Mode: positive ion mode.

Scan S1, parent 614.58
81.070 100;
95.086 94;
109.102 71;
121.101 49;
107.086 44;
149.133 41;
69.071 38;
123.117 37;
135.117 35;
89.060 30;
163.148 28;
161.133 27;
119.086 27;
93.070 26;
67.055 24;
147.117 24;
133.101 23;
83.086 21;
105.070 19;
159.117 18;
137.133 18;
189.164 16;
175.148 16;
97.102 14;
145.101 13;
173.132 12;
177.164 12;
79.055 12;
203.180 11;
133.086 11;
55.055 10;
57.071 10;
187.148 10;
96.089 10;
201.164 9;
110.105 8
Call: Fragments with one fitting formula: 173.132 C13H17+, 163.148 C12H19+, 161.133 C12H17+, 159.117 C12H15+, 149.133 C11H17+, 147.117 C11H15+, 145.101 C11H13+, 137.133 C10H17+, 135.117 C10H15+, 133.101 C10H13+, 133.086 C6H13O3+, 123.117 C9H15+, 119.086 C9H11+, 109.102 C8H13+, 107.086 C8H11+, 105.070 C8H9+, 97.102 C7H13+, 95.086 C7H11+, 93.070 C7H9+, 89.060 C4H9O2+, 83.086 C6H11+, 81.070 C6H9+. Commonly read as 89.060 (polyethylene glycol unit), though other structures fit. Formula: undetermined. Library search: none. RT = 8.6 min

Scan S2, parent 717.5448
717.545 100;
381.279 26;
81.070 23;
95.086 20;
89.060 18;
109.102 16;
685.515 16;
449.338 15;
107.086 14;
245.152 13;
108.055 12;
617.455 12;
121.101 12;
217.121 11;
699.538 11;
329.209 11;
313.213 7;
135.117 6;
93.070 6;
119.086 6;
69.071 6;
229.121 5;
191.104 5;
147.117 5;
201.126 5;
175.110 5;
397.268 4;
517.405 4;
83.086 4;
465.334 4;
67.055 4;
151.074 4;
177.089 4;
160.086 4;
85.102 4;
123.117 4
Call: Fragments with one fitting formula: 147.117 C11H15+, 135.117 C10H15+, 123.117 C9H15+, 119.086 C9H11+, 109.102 C8H13+, 107.086 C8H11+, 95.086 C7H11+, 93.070 C7H9+, 83.086 C6H11+, 81.070 C6H9+. Formula: undetermined. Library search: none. RT = 8.6 min

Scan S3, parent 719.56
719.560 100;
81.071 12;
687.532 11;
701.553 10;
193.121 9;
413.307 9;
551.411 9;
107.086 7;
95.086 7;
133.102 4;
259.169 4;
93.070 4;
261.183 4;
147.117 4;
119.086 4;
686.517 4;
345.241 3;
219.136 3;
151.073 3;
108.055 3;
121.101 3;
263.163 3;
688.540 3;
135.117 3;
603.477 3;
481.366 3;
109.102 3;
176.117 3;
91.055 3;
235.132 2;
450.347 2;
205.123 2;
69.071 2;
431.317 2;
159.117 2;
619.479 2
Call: Fragments with one fitting formula: 159.117 C12H15+, 147.117 C11H15+, 135.117 C10H15+, 133.102 C10H13+, 119.086 C9H11+, 108.055 C5H6N3+, 95.086 C7H11+, 93.070 C7H9+. Formula: undetermined. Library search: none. RT = 8.6 min

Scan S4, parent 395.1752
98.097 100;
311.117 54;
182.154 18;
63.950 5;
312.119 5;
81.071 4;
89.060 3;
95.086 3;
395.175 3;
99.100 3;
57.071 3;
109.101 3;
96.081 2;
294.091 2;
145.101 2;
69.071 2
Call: Fragments with one fitting formula: 98.097 C6H12N+. Formula: undetermined. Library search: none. RT = 8.6 min

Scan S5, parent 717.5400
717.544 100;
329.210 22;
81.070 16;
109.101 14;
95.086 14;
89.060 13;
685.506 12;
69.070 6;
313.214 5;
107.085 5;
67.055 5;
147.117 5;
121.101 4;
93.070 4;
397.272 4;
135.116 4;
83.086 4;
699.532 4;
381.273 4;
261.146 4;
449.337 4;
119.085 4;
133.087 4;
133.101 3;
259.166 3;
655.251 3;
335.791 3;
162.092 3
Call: Fragments with one fitting formula: 147.117 C11H15+, 133.101 C10H13+, 119.085 C9H11+, 109.101 C8H13+, 107.085 C8H11+, 95.086 C7H11+, 93.070 C7H9+, 89.060 C4H9O2+, 83.086 C6H11+, 81.070 C6H9+, 69.070 C5H9+, 67.055 C5H7+. Commonly read as 89.060 (polyethylene glycol unit), though other structures fit. Formula: undetermined. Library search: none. RT = 8.5 min

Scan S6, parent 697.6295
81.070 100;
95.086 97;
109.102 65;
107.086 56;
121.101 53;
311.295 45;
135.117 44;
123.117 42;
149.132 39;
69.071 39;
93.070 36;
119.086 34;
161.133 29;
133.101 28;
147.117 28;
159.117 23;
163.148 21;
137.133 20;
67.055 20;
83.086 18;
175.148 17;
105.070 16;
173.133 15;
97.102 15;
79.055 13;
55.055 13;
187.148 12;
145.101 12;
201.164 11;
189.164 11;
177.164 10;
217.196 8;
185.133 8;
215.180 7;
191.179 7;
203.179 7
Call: Fragments with one fitting formula: 173.133 C13H17+, 163.148 C12H19+, 161.133 C12H17+, 159.117 C12H15+, 149.132 C11H17+, 147.117 C11H15+, 145.101 C11H13+, 137.133 C10H17+, 135.117 C10H15+, 133.101 C10H13+, 123.117 C9H15+, 119.086 C9H11+, 109.102 C8H13+, 107.086 C8H11+, 105.070 C8H9+, 97.102 C7H13+, 95.086 C7H11+, 93.070 C7H9+, 83.086 C6H11+, 81.070 C6H9+, 79.055 C6H7+, 67.055 C5H7+. Formula: undetermined. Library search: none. RT = 8.6 min

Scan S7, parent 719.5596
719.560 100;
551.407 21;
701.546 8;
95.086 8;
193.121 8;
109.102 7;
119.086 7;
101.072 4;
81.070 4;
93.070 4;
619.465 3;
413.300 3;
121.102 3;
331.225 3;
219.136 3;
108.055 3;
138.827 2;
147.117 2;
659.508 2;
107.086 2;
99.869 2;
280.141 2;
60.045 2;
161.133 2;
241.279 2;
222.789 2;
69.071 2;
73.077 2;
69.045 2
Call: Fragments with one fitting formula: 161.133 C12H17+, 147.117 C11H15+, 108.055 C5H6N3+, 107.086 C8H11+, 93.070 C7H9+, 81.070 C6H9+, 69.045 C3H5N2+. Formula: undetermined. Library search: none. RT = 8.5 min

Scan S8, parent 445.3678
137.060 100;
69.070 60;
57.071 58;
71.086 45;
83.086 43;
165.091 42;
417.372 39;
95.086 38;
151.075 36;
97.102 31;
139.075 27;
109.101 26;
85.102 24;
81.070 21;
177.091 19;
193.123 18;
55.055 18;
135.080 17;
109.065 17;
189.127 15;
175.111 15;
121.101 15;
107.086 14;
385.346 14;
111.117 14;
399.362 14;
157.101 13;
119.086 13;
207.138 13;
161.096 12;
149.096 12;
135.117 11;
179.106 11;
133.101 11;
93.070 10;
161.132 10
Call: Fragments with one fitting formula: 161.132 C12H17+, 157.101 C12H13+, 149.096 C10H13O+, 135.117 C10H15+, 135.080 C9H11O+, 133.101 C10H13+, 119.086 C9H11+, 111.117 C8H15+, 109.101 C8H13+, 109.065 C7H9O+, 107.086 C8H11+, 97.102 C7H13+, 95.086 C7H11+, 93.070 C7H9+, 85.102 C6H13+, 83.086 C6H11+, 81.070 C6H9+, 71.086 C5H11+, 69.070 C5H9+. Formula: undetermined. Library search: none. RT = 8.6 min

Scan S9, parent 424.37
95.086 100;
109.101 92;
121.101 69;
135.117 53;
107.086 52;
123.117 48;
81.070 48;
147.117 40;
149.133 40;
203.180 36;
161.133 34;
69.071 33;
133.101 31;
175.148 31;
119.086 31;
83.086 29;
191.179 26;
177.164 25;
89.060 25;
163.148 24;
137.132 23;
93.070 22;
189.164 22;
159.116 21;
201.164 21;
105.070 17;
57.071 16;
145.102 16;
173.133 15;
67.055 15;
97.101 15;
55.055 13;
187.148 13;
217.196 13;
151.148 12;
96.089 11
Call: Fragments with one fitting formula: 173.133 C13H17+, 163.148 C12H19+, 161.133 C12H17+, 159.116 C12H15+, 151.148 C11H19+, 149.133 C11H17+, 147.117 C11H15+, 145.102 C11H13+, 137.132 C10H17+, 135.117 C10H15+, 133.101 C10H13+, 123.117 C9H15+, 119.086 C9H11+, 109.101 C8H13+, 107.086 C8H11+, 105.070 C8H9+, 97.101 C7H13+, 95.086 C7H11+, 93.070 C7H9+, 89.060 C4H9O2+, 83.086 C6H11+, 81.070 C6H9+. Commonly read as 89.060 (polyethylene glycol unit), though other structures fit. Formula: undetermined. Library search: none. RT = 8.6 min

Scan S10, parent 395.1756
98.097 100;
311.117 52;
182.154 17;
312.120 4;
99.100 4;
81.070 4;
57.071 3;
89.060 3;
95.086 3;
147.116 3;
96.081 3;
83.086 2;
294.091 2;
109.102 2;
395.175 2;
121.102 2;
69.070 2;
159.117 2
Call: Fragments with one fitting formula: 98.097 C6H12N+. Formula: undetermined. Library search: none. RT = 8.5 min

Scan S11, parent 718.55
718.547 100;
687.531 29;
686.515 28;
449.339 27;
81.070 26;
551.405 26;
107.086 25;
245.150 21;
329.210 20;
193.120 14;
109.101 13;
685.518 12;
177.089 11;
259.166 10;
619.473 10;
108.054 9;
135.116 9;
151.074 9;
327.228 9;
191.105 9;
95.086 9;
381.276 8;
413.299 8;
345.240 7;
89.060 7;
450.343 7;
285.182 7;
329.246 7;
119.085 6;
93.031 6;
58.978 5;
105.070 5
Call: Fragments with one fitting formula: 119.085 C9H11+, 109.101 C8H13+, 107.086 C8H11+, 105.070 C8H9+, 95.086 C7H11+, 89.060 C4H9O2+, 81.070 C6H9+. Commonly read as 89.060 (polyethylene glycol unit), though other structures fit. Formula: undetermined. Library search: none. RT = 8.6 min

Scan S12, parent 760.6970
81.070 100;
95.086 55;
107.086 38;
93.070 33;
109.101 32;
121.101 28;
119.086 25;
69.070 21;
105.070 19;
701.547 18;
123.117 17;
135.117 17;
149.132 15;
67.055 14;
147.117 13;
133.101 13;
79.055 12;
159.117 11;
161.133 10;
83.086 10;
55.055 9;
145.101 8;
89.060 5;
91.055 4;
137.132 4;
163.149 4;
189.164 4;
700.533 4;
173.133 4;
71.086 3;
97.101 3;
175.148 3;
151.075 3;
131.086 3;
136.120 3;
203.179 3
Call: Fragments with one fitting formula: 161.133 C12H17+, 159.117 C12H15+, 149.132 C11H17+, 147.117 C11H15+, 145.101 C11H13+, 135.117 C10H15+, 133.101 C10H13+, 123.117 C9H15+, 119.086 C9H11+, 109.101 C8H13+, 107.086 C8H11+, 105.070 C8H9+, 95.086 C7H11+, 93.070 C7H9+, 83.086 C6H11+, 81.070 C6H9+, 79.055 C6H7+, 69.070 C5H9+, 67.055 C5H7+, 55.055 C4H7+. Formula: undetermined. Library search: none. RT = 8.6 min

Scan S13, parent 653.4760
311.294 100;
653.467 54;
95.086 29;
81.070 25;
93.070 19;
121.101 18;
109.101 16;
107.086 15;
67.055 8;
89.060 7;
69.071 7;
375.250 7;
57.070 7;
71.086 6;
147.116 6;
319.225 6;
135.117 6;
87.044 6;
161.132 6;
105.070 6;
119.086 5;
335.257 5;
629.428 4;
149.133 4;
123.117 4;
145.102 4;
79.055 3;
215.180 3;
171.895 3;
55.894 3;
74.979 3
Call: Fragments with one fitting formula: 161.132 C12H17+, 135.117 C10H15+, 119.086 C9H11+, 109.101 C8H13+, 107.086 C8H11+, 105.070 C8H9+, 95.086 C7H11+, 93.070 C7H9+, 89.060 C4H9O2+, 87.044 C4H7O2+, 81.070 C6H9+, 71.086 C5H11+, 67.055 C5H7+, 57.070 C4H9+. Formula: undetermined. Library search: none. RT = 8.5 min

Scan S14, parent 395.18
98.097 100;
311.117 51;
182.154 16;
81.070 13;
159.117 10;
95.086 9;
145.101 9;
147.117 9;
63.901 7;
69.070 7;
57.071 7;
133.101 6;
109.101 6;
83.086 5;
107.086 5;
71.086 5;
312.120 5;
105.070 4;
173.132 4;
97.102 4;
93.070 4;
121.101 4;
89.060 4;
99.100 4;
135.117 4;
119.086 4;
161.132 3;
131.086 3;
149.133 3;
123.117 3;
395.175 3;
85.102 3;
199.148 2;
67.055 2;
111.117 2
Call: Fragments with one fitting formula: 159.117 C12H15+, 147.117 C11H15+, 145.101 C11H13+, 133.101 C10H13+, 109.101 C8H13+, 107.086 C8H11+, 98.097 C6H12N+, 95.086 C7H11+, 83.086 C6H11+, 81.070 C6H9+, 69.070 C5H9+. Formula: undetermined. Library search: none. RT = 8.6 min

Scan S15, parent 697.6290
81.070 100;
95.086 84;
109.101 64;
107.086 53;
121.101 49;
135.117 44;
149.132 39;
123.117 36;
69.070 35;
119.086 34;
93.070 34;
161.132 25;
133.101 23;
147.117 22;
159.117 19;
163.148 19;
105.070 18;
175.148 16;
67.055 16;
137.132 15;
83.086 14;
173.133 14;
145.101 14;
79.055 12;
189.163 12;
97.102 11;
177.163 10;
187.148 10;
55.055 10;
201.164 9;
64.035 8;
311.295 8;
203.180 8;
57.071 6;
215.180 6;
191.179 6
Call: Fragments with one fitting formula: 173.133 C13H17+, 163.148 C12H19+, 161.132 C12H17+, 159.117 C12H15+, 149.132 C11H17+, 147.117 C11H15+, 145.101 C11H13+, 137.132 C10H17+, 135.117 C10H15+, 133.101 C10H13+, 123.117 C9H15+, 119.086 C9H11+, 109.101 C8H13+, 107.086 C8H11+, 105.070 C8H9+, 97.102 C7H13+, 95.086 C7H11+, 93.070 C7H9+, 83.086 C6H11+, 81.070 C6H9+, 79.055 C6H7+, 69.070 C5H9+, 67.055 C5H7+. Formula: undetermined. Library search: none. RT = 8.6 min

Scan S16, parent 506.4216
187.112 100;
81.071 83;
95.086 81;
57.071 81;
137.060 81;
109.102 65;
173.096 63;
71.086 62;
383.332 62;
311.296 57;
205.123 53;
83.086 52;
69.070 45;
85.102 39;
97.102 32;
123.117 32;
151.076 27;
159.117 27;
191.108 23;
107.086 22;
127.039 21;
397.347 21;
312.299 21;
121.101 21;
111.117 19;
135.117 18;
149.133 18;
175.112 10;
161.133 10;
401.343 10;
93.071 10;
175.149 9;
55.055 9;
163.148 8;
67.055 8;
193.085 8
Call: Fragments with one fitting formula: 161.133 C12H17+, 159.117 C12H15+, 151.076 C9H11O2+, 149.133 C11H17+, 137.060 C8H9O2+, 135.117 C10H15+, 127.039 C6H7O3+, 123.117 C9H15+, 111.117 C8H15+, 109.102 C8H13+, 107.086 C8H11+, 97.102 C7H13+. Formula: undetermined. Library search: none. RT = 8.6 min

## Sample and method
Sample origin: Euphorbiaceae
Mass spectrometer: Q-Exactive Plus
Preparation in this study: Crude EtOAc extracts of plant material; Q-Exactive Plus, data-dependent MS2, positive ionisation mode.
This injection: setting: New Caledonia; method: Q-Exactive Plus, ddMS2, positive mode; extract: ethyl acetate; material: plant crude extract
Data set: New Caledonian Euphorbiaceae part1
